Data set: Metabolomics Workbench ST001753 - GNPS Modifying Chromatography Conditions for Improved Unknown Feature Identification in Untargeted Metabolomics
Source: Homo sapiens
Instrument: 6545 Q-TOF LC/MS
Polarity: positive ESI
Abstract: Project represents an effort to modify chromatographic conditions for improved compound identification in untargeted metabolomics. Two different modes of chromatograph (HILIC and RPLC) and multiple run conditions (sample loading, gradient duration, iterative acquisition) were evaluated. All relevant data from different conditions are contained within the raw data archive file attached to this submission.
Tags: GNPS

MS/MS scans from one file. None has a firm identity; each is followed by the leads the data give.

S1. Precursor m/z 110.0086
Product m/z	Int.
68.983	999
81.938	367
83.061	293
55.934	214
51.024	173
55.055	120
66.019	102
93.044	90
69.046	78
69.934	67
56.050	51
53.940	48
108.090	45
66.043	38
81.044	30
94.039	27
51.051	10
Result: Likely inorganic or metal-containing ion.

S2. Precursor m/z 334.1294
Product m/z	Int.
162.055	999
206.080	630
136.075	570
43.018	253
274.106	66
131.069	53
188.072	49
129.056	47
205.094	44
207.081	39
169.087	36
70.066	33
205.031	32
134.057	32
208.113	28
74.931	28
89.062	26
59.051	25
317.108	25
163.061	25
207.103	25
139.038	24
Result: Small ions: 136.075 C8H10NO+, 43.018 C2H3O+. Possible markers: 136.075 (tyrosine immonium).

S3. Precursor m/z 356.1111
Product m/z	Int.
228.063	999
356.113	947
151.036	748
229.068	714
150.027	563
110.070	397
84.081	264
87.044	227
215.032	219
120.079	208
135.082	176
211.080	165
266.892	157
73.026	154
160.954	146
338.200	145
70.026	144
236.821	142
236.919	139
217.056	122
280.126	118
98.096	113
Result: Small ions: 98.096 C6H12N+, 87.044 C4H7O2+.
